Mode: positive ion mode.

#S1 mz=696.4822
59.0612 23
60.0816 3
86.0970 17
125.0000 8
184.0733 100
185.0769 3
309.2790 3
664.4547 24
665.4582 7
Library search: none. Formula: undetermined. By mass alone: 86.0970 C5H12N+, 59.0612 C2H7N2+. RT 2.4 min.

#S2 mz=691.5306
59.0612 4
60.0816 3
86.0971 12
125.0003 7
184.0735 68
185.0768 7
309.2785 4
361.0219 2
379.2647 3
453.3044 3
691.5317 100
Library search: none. Formula: undetermined. By mass alone: 86.0971 C5H12N+, 59.0612 C2H7N2+. RT 2.4 min.

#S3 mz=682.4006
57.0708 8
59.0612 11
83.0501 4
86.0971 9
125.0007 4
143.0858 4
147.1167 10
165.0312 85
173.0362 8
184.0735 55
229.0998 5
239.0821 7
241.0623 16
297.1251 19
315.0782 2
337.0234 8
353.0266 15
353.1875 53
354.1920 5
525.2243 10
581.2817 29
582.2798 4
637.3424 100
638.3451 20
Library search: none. Formula: undetermined. By mass alone: 147.1167 C11H15+, 86.0971 C5H12N+, 59.0612 C2H7N2+, 57.0708 C4H9+. RT 2.4 min.

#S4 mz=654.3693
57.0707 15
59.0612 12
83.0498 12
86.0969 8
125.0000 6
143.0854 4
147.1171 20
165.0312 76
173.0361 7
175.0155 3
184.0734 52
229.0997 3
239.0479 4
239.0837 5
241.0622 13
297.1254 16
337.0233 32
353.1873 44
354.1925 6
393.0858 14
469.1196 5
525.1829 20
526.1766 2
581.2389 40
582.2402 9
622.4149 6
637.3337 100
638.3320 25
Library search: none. Formula: undetermined. By mass alone: 147.1171 C11H15+, 86.0969 C5H12N+, 83.0498 C5H7O+, 59.0612 C2H7N2+, 57.0707 C4H9+. RT 2.4 min.

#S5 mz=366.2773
57.0707 21 C4H9+
67.0549 11 C5H7+
69.0706 34 C5H9+
71.0863 9 C5H11+
81.0705 26 C6H9+
83.0861 38 C6H11+
88.1127 100
89.0602 15
93.0704 10 C7H9+
95.0860 27 C7H11+
97.1017 40 C7H13+
109.1016 18 C8H13+
111.1172 21 C8H15+
119.0859 11 C9H11+
121.1015 13 C9H13+
133.1015 11 C10H13+
135.1168 9 C10H15+
147.1165 13 C11H15+
151.0970 16
152.1000 8
161.1324 12 C12H17+
175.1487 9 C13H19+
179.1436 9 C12H19O+
245.2262 39
263.2369 70
281.2471 35
317.2247 8 C18H34ClO2+ (CH7NO lost)
349.2162 15
Ion formula probably C19H41ClNO3+. Another ion of the same compound would help confirm this. RT 2.4 min.

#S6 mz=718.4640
57.0707 3
59.0612 16
60.0818 3
67.0549 4
71.0500 9 C4H7O+
71.0737 7
83.0861 2
86.0970 59 C5H12N+
91.9307 3
95.0858 4 C7H11+
109.1020 8 C8H13+
122.8331 2
125.0000 10
137.0962 3
146.9819 32 C2H5NaO4P+
184.0736 100
185.0775 13
186.0788 3
343.2696 3
481.3889 4
535.3975 86
536.3999 14
659.3885 45 C32H61NaO10P+ (C3H9N lost)
660.3924 10
718.4601 87 C35H70NNaO10P+ (precursor)
Ion formula probably C35H70NNaO10P+. Class: Glycerophospholipids. RT 2.4 min.

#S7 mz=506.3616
57.0707 5 C4H9+
59.0612 42
67.0550 3 C5H7+
71.0737 8
71.0863 5 C5H11+
81.0707 2
85.1020 3 C6H13+
86.0971 68 C5H12N+
88.1126 8 C5H14N+
95.0860 4 C7H11+
125.0000 20 C2H6O4P+
137.0004 1
163.0154 22 C5H8O4P+
181.0260 3 C5H10O5P+
184.0734 8
447.2879 9 C23H44O6P+ (C3H9N lost)
506.3606 100 C26H53NO6P+ (precursor)
Ion formula probably C26H53NO6P+. A better scan would help confirm this. RT 2.4 min.

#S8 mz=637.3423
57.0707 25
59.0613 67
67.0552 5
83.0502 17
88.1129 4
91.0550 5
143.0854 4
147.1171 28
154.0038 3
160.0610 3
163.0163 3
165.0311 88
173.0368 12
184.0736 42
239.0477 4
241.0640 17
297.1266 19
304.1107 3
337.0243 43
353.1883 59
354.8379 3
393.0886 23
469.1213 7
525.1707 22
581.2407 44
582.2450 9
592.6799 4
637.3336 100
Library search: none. Formula: undetermined. By mass alone: 147.1171 C11H15+, 91.0550 C7H7+, 88.1129 C5H14N+, 83.0502 C5H7O+, 67.0552 C5H7+, 59.0613 C2H7N2+, 57.0707 C4H9+. RT 2.5 min.

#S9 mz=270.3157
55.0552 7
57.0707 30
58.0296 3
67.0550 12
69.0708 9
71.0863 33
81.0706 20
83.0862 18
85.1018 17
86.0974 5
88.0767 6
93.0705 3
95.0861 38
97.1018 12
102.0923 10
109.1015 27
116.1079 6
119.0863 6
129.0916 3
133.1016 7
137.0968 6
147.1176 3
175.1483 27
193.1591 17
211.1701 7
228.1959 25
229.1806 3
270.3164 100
Ion formula C18H40N+; adduct and structure open. RT 2.5 min.

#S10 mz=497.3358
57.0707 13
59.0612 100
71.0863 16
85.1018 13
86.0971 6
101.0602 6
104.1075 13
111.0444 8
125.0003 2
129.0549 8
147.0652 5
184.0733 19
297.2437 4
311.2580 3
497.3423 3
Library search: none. Ranked ion formulas (unconfirmed): C30H45N2O4+ 0.16. By mass alone: 104.1075 C5H14NO+, 86.0971 C5H12N+, 85.1018 C6H13+, 71.0863 C5H11+, 59.0612 C2H7N2+, 57.0707 C4H9+. RT 2.5 min.

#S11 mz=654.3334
57.0707 15 C4H9+
59.0612 11
83.0499 11 C5H7O+
86.0970 19
99.0268 9
124.9998 8 C2H6O4P+
147.1167 18 C11H15+
165.0311 37 C5H10O4P+
184.0734 100
185.0773 4
239.0473 5 C11H12O4P+
241.0621 8 C11H14O4P+
297.1256 11 C15H22O4P+
309.2788 6 C20H37O2+
310.2820 9
337.0237 27
353.1871 27 C19H30O4P+
393.0867 11 C15H23O8P2+
469.1200 5 C21H27O8P2+
525.1747 19
526.1884 4
541.1592 5
581.2407 40
582.2455 8
597.2182 4
622.4054 17
637.3184 75
638.3220 17
Ion formula probably C33H54NO8P2+. A better scan would help confirm this. RT 2.5 min.

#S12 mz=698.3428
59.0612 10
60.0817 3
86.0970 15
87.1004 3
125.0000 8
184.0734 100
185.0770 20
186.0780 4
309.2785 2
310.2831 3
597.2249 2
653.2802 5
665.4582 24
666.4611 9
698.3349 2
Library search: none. Formula: undetermined. By mass alone: 86.0970 C5H12N+, 59.0612 C2H7N2+. RT 2.5 min.

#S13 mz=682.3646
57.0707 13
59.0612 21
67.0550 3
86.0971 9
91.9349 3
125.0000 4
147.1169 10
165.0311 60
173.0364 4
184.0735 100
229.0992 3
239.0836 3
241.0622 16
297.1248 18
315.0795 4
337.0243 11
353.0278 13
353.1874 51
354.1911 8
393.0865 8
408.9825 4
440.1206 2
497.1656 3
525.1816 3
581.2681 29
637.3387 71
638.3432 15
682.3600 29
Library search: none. Formula: undetermined. By mass alone: 147.1169 C11H15+, 86.0971 C5H12N+, 59.0612 C2H7N2+, 57.0707 C4H9+. RT 2.5 min.

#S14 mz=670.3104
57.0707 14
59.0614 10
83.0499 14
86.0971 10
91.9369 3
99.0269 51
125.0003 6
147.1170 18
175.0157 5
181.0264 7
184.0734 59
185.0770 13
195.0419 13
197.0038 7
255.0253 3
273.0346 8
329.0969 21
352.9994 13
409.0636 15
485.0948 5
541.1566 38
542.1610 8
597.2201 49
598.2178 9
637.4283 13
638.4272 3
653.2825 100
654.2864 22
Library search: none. Formula: undetermined. By mass alone: 147.1170 C11H15+, 86.0971 C5H12N+, 83.0499 C5H7O+, 59.0614 C2H7N2+, 57.0707 C4H9+. RT 2.5 min.

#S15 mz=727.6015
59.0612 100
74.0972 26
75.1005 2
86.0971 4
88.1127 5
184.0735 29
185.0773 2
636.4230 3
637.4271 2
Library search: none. Formula: undetermined. By mass alone: 88.1127 C5H14N+, 74.0972 C4H12N+, 59.0612 C2H7N2+. RT 2.5 min.

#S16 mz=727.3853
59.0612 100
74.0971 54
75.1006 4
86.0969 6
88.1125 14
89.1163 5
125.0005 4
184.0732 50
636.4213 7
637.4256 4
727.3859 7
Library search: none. Formula: undetermined. By mass alone: 88.1125 C5H14N+, 86.0969 C5H12N+, 74.0971 C4H12N+, 59.0612 C2H7N2+. RT 2.5 min.

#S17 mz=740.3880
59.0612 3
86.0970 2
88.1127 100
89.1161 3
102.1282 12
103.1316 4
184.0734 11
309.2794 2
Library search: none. Formula: undetermined. By mass alone: 102.1282 C6H16N+, 88.1127 C5H14N+. RT 2.5 min.

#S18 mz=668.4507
60.0817 3
86.0971 16 C5H12N+
125.0001 8 C2H6O4P+
184.0735 100
185.0768 3
636.4236 20 C32H63NO9P+ (CH4O lost)
637.4267 5
Ion C33H67NO10P+, likely [M+H]+ of C33H66NO10P; structure open. Class: Glycerophospholipids. RT 2.6 min.
Candidates for C33H66NO10P [M+H]+, with the chance of each: CCCCCCCCCCCCCCCCCC(=O)OCC(COP(=O)([O-])OCC[N+](C)(C)C)OC(=O)CCCC(OC)OC (in silico): 0.07 | not listed: 0.93

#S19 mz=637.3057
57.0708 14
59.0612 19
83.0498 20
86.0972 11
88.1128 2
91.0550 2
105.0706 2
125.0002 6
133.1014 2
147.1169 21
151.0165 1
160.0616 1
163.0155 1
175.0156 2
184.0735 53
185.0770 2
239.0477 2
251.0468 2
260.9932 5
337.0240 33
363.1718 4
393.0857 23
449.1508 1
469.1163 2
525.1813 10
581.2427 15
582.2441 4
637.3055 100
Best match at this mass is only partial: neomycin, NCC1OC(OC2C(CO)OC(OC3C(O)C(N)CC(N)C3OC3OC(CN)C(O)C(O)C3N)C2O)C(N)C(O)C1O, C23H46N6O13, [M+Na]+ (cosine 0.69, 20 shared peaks). Formula: undetermined. By mass alone: 147.1169 C11H15+, 86.0972 C5H12N+, 83.0498 C5H7O+, 59.0612 C2H7N2+, 57.0708 C4H9+. RT 2.6 min.

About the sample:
Source: Homo sapiens
Study design: Plasma lipidomics to find lipid biomarkers for non-invasive diagnosis of malignant brain gliomas versus healthy controls. Untargeted LC-MS discovery cohort was analysed, with pooled plasma QC samples run throughout.
This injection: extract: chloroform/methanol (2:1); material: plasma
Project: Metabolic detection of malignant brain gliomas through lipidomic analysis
